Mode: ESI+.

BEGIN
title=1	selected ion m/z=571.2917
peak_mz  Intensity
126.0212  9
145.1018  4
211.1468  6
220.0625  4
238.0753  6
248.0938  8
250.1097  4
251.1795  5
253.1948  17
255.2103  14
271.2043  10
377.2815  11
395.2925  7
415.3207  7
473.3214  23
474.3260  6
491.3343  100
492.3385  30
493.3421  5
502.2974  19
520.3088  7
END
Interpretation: Likely formula C27H48O9S ([M+Na]+, ion C27H48NaO9S+). Likely class: Steroids and steroid derivatives. This scan alone may not settle the call. Confidence 0.88. Elutes at 4.3 min.
Fragment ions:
491.3343 C27H48NaO6+ (SO3 lost)
473.3214 C27H46NaO5+ (H2O4S lost)
145.1018 C11H13+

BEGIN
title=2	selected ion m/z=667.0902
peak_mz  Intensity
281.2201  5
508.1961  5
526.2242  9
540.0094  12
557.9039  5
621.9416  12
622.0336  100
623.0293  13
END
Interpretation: Best ion formula, uncertain: C30H28NaO12S2+. Another ion of the same compound would help confirm this. Much of the strong signal is not assigned to this ion. Elutes at 3.5 min.

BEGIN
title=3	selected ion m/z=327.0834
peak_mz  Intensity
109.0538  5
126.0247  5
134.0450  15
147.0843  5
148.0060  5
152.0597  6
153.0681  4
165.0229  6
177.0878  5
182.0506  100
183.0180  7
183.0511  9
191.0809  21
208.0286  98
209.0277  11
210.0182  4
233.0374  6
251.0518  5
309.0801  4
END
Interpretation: Likely formula C11H14N6O4S ([M+H]+, ion C11H15N6O4S+). Confidence 0.73. Elutes at 2.7 min.
Possible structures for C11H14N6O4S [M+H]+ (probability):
0.50 CSc1nc(NC(=O)NC(C(=O)O)C(C)O)c2[nH]cnc2n1
0.50 something else
Fragment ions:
251.0518 C8H7N6O4+ (C3H8S lost)
208.0286 C7H6N5OS+
148.0060 C4H6NO3S+

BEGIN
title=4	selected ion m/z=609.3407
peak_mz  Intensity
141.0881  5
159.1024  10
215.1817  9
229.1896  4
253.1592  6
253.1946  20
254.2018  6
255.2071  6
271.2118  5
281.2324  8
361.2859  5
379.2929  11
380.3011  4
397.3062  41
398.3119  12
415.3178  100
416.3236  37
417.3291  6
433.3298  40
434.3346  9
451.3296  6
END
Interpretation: Best ion formula, uncertain: C40H46N2NaO2+. Another ion of the same compound would help confirm this. Elutes at 4.0 min.

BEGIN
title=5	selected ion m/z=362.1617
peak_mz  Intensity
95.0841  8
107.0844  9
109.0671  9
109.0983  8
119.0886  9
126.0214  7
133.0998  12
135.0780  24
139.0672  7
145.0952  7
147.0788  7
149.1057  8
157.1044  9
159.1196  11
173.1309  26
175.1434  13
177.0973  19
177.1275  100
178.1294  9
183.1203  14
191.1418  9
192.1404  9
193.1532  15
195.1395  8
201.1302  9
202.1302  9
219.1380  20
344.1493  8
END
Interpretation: Composition C16H28NO6S+; not identified further. This scan alone may not settle the call. Confidence 0.92. Elutes at 3.2 min.
Fragment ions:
344.1493 C16H26NO5S+ (H2O lost)
219.1380 C14H19O2+
201.1302 C11H21OS+
195.1395 C12H19O2+
192.1404 C9H22NOS+
191.1418 C13H19O+
183.1203 C11H19S+
177.1275 C12H17O+
173.1309 C13H17+
159.1196 C9H19S+
157.1044 C9H17S+
147.0788 C10H11O+
133.0998 C10H13+
126.0214 C2H8NO3S+
119.0886 C6H15S+
107.0844 C8H11+
95.0841 C7H11+

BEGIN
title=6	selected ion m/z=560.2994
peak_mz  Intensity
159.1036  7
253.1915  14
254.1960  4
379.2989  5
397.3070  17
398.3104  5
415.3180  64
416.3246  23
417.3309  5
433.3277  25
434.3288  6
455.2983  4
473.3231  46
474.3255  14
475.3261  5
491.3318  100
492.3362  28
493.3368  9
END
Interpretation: Best ion formula, uncertain: C29H47NNaO6S+. Another ion of the same compound would help confirm this. Confidence 0.76. Elutes at 4.4 min.
Fragment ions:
491.3318 C29H47O6+ (NNaS lost)
455.2983 C27H44NaO2S+

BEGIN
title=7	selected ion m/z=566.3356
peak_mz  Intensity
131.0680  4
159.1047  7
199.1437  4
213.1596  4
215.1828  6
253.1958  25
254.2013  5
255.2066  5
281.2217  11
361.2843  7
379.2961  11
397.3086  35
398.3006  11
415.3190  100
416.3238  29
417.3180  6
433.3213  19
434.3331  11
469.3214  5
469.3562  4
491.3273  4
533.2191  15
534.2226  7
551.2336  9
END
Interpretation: Composition C27H52NO9S+; not identified further. Another ion of the same compound would help confirm this. Elutes at 4.2 min.

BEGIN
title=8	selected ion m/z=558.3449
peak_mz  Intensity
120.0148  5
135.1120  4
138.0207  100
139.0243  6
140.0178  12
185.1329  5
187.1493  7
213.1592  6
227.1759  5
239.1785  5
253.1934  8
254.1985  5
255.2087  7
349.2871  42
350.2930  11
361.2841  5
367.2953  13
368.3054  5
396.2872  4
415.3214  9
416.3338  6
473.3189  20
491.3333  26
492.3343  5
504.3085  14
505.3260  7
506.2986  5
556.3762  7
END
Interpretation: [M+H]+ of C29H51NO7S; a weak lead is CC(CCCC(C)C1CCC2C3C(O)CC4CC(O)CCC4(C)C3CC(O)C12C)C(=O)NCCS(=O)(=O)O or something close to it. Likely class: Steroids and steroid derivatives. This scan alone may not settle the call. Confidence 0.50. Elutes at 4.5 min.
Possible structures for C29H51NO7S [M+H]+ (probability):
0.22 CC(CCCC(C)C1CCC2C3C(O)CC4CC(O)CCC4(C)C3CC(O)C12C)C(=O)NCCS(=O)(=O)O
0.05 CC(CCCC(C)C1C(O)CC2C3C(O)CC4CC(O)CCC4(C)C3CCC21C)C(=O)NCCS(=O)(=O)O (in silico)
0.04 CC(CCCC(C)C1CCC2C3C(O)CC4CC(O)CC(O)C4(C)C3CCC12C)C(=O)NCCS(=O)(=O)O
0.69 something else
Fragment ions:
491.3333 C29H47O6+ (H5NOS lost)
396.2872 C26H38NO2+
349.2871 C26H37+
255.2087 C19H27+
253.1934 C19H25+
239.1785 C18H23+
187.1493 C14H19+
185.1329 C14H17+
138.0207 C3H8NO3S+

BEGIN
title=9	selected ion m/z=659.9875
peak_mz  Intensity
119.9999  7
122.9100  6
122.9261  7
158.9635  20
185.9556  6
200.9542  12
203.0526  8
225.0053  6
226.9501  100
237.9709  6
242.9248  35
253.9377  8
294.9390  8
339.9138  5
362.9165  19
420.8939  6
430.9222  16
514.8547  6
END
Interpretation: Reads as inorganic or metal-containing ion. This scan alone may not settle the call. Confidence 0.78. Elutes at 0.2 min.

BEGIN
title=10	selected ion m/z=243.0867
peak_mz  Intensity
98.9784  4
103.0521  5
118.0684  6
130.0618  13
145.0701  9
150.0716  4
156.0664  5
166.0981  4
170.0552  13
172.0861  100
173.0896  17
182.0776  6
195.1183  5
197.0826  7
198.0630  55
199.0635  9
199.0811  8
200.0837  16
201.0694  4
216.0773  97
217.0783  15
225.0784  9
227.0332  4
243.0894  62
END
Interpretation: [M+H]+ of C12H10N4O2, probably lumichrome, Cc1cc2nc3[nH]c(=O)[nH]c(=O)c3nc2cc1C. Likely class: Pteridines and derivatives. Confidence 0.84. Elutes at 3.4 min.
Possible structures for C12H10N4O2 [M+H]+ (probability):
0.84 lumichrome, Cc1cc2nc3[nH]c(=O)[nH]c(=O)c3nc2cc1C
0.16 something else
Fragment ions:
243.0894 C12H11N4O2+ (precursor)
225.0784 C12H9N4O+ (H2O lost)
216.0773 C11H10N3O2+ (HCN lost)
197.0826 C11H9N4+ (CH2O2 lost)
172.0861 C10H10N3+ (C2HNO2 lost)

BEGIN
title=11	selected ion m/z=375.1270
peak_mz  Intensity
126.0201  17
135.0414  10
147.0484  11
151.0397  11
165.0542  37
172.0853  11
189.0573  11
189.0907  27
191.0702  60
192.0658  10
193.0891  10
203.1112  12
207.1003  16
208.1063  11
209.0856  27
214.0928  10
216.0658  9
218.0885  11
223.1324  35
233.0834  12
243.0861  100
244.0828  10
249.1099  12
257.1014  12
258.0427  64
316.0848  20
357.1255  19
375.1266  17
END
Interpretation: Likely formula C17H18N4O6 ([M+H]+, ion C17H19N4O6+). This scan alone may not settle the call. Confidence 0.89. Elutes at 2.9 min.
Possible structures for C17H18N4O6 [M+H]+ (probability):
0.24 Cc1cc2nc3c(=O)[nH]c(=O)nc-3n(CC(O)C(O)C(=O)CO)c2cc1C
0.06 Cc1cc2nc3c(=O)[nH]c(=O)nc-3n(CC3OC(O)C(O)C3O)c2cc1C
0.70 something else
Fragment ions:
375.1266 C17H19N4O6+ (precursor)
244.0828 C10H14NO6+
216.0658 C12H10NO3+
208.1063 C10H14N3O2+
207.1003 C12H15O3+
192.0658 C10H10NO3+
191.0702 C11H11O3+
189.0907 C12H13O2+
172.0853 C10H10N3+
165.0542 C9H9O3+
151.0397 C8H7O3+

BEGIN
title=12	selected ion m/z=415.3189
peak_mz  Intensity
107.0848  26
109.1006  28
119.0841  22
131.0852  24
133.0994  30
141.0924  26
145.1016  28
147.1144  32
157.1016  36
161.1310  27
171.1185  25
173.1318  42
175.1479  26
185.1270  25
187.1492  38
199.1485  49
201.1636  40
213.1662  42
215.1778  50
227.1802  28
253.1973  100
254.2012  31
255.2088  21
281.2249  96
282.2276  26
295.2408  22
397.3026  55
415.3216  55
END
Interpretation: Likely formula C27H46O5 ([M+H-2H2O]+, ion C27H43O3+). Likely class: Steroids and steroid derivatives. Confidence 0.93. Elutes at 3.9 min.
Possible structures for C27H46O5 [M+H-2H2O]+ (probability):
0.18 CC(CC=CC(CO)CO)C1CCC2C3C(O)CC4CC(O)CCC4(C)C3CC(O)C12C (in silico)
0.11 Anhydroscymnol, CC(CCC1OCC1CO)C1CCC2C3C(O)CC4CC(O)CCC4(C)C3CC(O)C12C
0.04 3alpha,7alpha,12alpha,24-tetrahydroxy-5beta-cholestan-26-al, CC(C=O)C(O)CCC(C)C1CCC2C3C(O)CC4CC(O)CCC4(C)C3CC(O)C12C
0.03 CC(CCC(=O)C(C)(C)O)C1CCC2C3C(O)CC4CC(O)CCC4(C)C3CC(O)C12C
0.64 something else
Fragment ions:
415.3216 C27H43O3+ (precursor)
295.2408 C22H31+
281.2249 C21H29+
255.2088 C19H27+
227.1802 C17H23+
215.1778 C16H23+
201.1636 C15H21+
199.1485 C15H19+
187.1492 C14H19+
175.1479 C13H19+
173.1318 C13H17+
161.1310 C12H17+
157.1016 C12H13+
145.1016 C11H13+
133.0994 C10H13+
131.0852 C10H11+
119.0841 C9H11+
109.1006 C8H13+
107.0848 C8H11+

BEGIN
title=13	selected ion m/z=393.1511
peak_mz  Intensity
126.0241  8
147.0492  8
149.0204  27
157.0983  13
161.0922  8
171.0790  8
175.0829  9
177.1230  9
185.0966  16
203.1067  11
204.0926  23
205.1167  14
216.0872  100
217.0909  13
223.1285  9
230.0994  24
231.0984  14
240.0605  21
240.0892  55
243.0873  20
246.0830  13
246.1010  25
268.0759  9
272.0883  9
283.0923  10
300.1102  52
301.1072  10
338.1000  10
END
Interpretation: Best ion formula, uncertain: C16H21N6O6+. Confidence 0.56. Elutes at 2.7 min.
Possible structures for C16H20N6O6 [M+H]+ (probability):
0.40 COC(=O)NC(C(=O)OC)C(O)Cc1c(C)nc2n(C)c3nc[nH]c3c(=O)n12
0.60 something else
Fragment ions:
300.1102 C14H14N5O3+ (C2H7NO3 lost)
272.0883 C10H14N3O6+
246.0830 C7H12N5O5+
240.0605 C9H10N3O5+
231.0984 C10H11N6O+
175.0829 C5H11N4O3+
161.0922 C6H13N2O3+
157.0983 C7H13N2O2+

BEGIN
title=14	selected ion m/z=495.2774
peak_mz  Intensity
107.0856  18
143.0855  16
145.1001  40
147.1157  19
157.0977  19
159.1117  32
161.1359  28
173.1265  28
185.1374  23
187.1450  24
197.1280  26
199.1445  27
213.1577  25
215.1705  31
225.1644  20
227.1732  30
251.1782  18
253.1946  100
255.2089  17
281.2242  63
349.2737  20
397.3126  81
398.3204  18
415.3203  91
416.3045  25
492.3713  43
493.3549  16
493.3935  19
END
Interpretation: Likely formula C27H46O8S ([M+H-2H2O]+, ion C27H43O6S+). Likely class: Steroids and steroid derivatives. Confidence 0.76. Elutes at 4.4 min.
Possible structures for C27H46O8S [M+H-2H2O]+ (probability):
0.08 CC(CCC1OCC1COS(=O)(=O)O)C1CCC2C3C(O)CC4CC(O)CCC4(C)C3CC(O)C12C (in silico)
0.03 CC(COS(=O)(=O)O)C(=O)CCC(C)C1CCC2C3C(O)CC4CC(O)CCC4(C)C3CC(O)C12C (in silico)
0.89 something else
Fragment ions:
415.3203 C27H43O3+ (SO3 lost)
397.3126 C27H41O2+ (H2O4S lost)
281.2242 C21H29+
255.2089 C19H27+
253.1946 C19H25+
251.1782 C19H23+
225.1644 C17H21+
161.1359 C9H21S+
147.1157 C11H15+
145.1001 C11H13+
143.0855 C11H11+
107.0856 C8H11+

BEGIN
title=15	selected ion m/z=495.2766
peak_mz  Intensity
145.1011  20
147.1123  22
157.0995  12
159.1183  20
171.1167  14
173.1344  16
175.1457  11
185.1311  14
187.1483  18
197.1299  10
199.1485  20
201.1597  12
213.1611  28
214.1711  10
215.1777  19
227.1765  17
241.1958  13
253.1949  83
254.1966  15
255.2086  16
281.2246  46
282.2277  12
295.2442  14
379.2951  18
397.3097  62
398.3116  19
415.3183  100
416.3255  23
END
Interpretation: Likely formula C27H46O8S ([M+H-2H2O]+, ion C27H43O6S+). Confidence 0.80. Elutes at 3.9 min.
Possible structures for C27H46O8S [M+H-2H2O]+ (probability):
0.08 CC(CCC1OCC1COS(=O)(=O)O)C1CCC2C3C(O)CC4CC(O)CCC4(C)C3CC(O)C12C (in silico)
0.03 CC(COS(=O)(=O)O)C(=O)CCC(C)C1CCC2C3C(O)CC4CC(O)CCC4(C)C3CC(O)C12C (in silico)
0.89 something else
Fragment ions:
415.3183 C27H43O3+ (SO3 lost)
397.3097 C27H41O2+ (H2O4S lost)
281.2246 C21H29+
255.2086 C19H27+
253.1949 C19H25+
215.1777 C16H23+
199.1485 C15H19+
187.1483 C14H19+
185.1311 C14H17+
173.1344 C10H21S+
171.1167 C13H15+
157.0995 C12H13+
145.1011 C11H13+

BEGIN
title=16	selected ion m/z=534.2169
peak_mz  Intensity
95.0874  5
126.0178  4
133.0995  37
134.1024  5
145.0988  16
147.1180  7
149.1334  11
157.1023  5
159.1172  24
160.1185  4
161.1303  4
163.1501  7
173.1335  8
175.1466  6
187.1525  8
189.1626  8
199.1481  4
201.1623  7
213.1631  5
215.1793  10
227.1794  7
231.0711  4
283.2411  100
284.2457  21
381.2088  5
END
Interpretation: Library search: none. No formula scored well. By mass alone: 159.1172 C12H15+, 149.1334 C11H17+. Elutes at 3.7 min.

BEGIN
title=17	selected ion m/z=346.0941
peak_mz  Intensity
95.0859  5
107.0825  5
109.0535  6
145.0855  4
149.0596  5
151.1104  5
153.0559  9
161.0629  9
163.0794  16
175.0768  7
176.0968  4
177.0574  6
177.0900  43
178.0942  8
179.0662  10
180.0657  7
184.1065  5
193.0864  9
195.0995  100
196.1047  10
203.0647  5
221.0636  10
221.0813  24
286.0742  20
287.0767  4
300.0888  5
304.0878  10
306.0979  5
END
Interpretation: Best ion formula, uncertain: C14H20NO7S+. Confidence 0.54. Elutes at 2.9 min.
Fragment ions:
300.0888 C13H18NO5S+ (CH2O2 lost)
286.0742 C12H16NO5S+ (C2H4O2 lost)
221.0813 C12H13O4+
195.0995 C11H15O3+
193.0864 C11H13O3+
180.0657 C9H10NO3+
177.0900 C11H13O2+
177.0574 C7H13O3S+
175.0768 C8H15O2S+
163.0794 C7H15O2S+
161.0629 C7H13O2S+
153.0559 C8H9O3+
151.1104 C10H15O+
149.0596 C9H9O2+
145.0855 C7H13O3+
95.0859 C7H11+

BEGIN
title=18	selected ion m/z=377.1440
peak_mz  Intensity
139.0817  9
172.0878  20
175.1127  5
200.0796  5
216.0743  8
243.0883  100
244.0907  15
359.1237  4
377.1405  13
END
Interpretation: [M+H]+ of C17H20N4O6, probably Riboflavin, Cc1cc2nc3c(=O)[nH]c(=O)nc-3n(CC(O)C(O)C(O)CO)c2cc1C. Likely class: Pteridines and derivatives. Confidence 0.89. Elutes at 2.8 min.
Possible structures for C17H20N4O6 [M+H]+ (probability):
0.89 Riboflavin, Cc1cc2nc3c(=O)[nH]c(=O)nc-3n(CC(O)C(O)C(O)CO)c2cc1C
0.11 something else
Fragment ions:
377.1405 C17H21N4O6+ (precursor)
175.1127 C12H15O+

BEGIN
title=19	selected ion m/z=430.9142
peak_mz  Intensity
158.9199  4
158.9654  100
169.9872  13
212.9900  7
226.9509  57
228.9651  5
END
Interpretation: Reads as inorganic or metal-containing ion. Confidence 0.80. Elutes at 0.2 min.

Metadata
Source given for the study: animalia
Acquired on: maXis
Preparation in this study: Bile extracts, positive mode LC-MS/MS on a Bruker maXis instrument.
Method: positive mode LC-MS/MS, maXis
Material: bile
Project: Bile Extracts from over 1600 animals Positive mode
